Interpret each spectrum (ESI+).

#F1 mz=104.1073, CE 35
52.0488 (1), 57.0342 (2, C3H5O+ (C2H9N lost)), 57.0661 (1), 58.0659 (6, C3H8N+ dimethyliminium), 60.0815 (17, C3H10N+ protonated trimethylamine), 75.0763 (7), 76.0274 (1), 86.0606 (6), 88.0221 (1), 104.1074 (100, C5H14NO+ (precursor))
-> [M]+ of C5H14NO, probably Choline, C[N+](C)(C)CCO. This scan alone may not settle the call. Estimated probability 0.83. The spectrum may be mixed. RT = 11.1 min.
Candidates for C5H14NO [M]+, with the chance of each: Choline, C[N+](C)(C)CCO (0.83); not listed (0.17)

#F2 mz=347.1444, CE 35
133.0759 (1, C8H9N2+), 134.0601 (1, C8H8NO+), 136.0758 (1, C8H10NO+), 137.0710 (1, C7H9N2O+), 151.0868 (1, C8H11N2O+), 179.0813 (2, C9H11N2O2+), 180.0891 (1), 182.0813 (1, C9H12NO3+), 185.0921 (3, C8H13N2O3+), 186.0999 (6), 187.0839 (1), 195.0762 (1, C9H11N2O3+), 197.0919 (2, C9H13N2O3+), 199.1076 (1, C9H15N2O3+), 200.1158 (8), 209.0921 (3, C10H13N2O3+), 210.0762 (1, C10H12NO4+), 219.0674 (1), 219.0797 (1), 226.1312 (1), 227.1027 (3, C10H15N2O4+), 230.0895 (1), 241.0822 (1), 243.0973 (2, C10H15N2O5+ (piece *NC1=C(OC)C(=NCC(=O)O)CC(O)(CO)C1)), 244.1051 (1), 244.1418 (2), 270.1204 (1), 279.0970 (1), 283.0928 (1), 288.0945 (1), 288.1303 (2), 303.1183 (21), 314.1108 (1), 330.2781 (1), 332.1201 (1), 347.1446 (100, C14H23N2O8+ (precursor))
-> [M+H]+ of C14H22N2O8, probably Porphyra-334, COC1=C(NC(C(=O)O)C(C)O)CC(O)(CO)CC1=NCC(=O)O. Estimated probability 0.80. RT = 11.1 min.
Candidates for C14H22N2O8 [M+H]+, with the chance of each: Porphyra-334, COC1=C(NC(C(=O)O)C(C)O)CC(O)(CO)CC1=NCC(=O)O (0.80); not listed (0.20)

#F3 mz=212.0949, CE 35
58.0658 (1, C3H8N+), 59.0500 (1, C3H7O+), 72.0815 (5, C4H10N+), 90.0919 (10, C4H12NO+), 95.0493 (1, C6H7O+), 123.0112 (7, C3H7O3S+ (C4H11NO lost)), 141.0006 (1), 168.0689 (3, C5H14NO3S+ (C2H4O lost)), 212.0950 (100, C7H18NO4S+ (precursor))
-> Ion formula C7H18NO4S+; adduct and structure open. Estimated probability 1.00. RT = 11.1 min.
Candidates for C7H17NO4S [M+H]+, with the chance of each: C[N+](C)(CCO)CCCS(=O)(=O)[O-] (0.30); not listed (0.70)

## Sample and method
Instrument: Q Exactive
Setting: Puget Sound seawater, 8 m depth, summer
Method: HILIC positive mode DDA
Material: marine particulate matter on filter
Treatment: 13C7,15N-labelled homarine
Time: 48 hours
Latitude and longitude as deposited: 48.15 N, 123.01 W
Dose: 90 nM
Study: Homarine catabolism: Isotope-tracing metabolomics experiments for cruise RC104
